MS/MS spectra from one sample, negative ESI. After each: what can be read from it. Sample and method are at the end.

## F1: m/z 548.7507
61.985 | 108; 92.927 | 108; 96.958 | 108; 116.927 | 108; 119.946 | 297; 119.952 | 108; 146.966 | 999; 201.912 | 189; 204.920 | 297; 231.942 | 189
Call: Reads as inorganic or metal-containing ion. RT = 643 s

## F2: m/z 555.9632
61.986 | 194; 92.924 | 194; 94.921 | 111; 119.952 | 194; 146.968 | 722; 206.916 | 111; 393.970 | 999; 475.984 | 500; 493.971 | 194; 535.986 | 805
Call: Reads as inorganic or metal-containing ion. RT = 672 s

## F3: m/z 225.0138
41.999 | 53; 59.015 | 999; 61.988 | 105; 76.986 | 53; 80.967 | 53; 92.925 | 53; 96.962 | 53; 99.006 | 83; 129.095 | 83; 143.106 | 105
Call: By mass alone: 59.015 C2H3O2-. The spectrum may be mixed. RT = 674 s

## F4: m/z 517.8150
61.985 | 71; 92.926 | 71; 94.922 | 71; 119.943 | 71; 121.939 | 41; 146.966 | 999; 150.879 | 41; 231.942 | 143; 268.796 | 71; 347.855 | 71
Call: Reads as inorganic or metal-containing ion. RT = 692 s

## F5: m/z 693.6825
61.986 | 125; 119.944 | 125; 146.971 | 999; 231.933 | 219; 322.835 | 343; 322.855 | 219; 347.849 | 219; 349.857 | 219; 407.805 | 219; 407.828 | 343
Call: Reads as inorganic or metal-containing ion. RT = 703 s

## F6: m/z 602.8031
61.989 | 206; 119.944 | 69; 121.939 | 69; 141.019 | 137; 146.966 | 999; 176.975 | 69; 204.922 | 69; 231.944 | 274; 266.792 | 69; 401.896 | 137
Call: Reads as inorganic or metal-containing ion. RT = 714 s

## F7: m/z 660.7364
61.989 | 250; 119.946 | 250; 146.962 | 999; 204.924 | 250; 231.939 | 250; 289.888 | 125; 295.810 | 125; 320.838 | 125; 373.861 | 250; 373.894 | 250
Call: Reads as inorganic or metal-containing ion. RT = 715 s

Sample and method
Species: Homo sapiens
MS platform: ABI Sciex 6600 TripleTOF
Genotype: circLARP2 knockout
Material: Cultured cells
Strain: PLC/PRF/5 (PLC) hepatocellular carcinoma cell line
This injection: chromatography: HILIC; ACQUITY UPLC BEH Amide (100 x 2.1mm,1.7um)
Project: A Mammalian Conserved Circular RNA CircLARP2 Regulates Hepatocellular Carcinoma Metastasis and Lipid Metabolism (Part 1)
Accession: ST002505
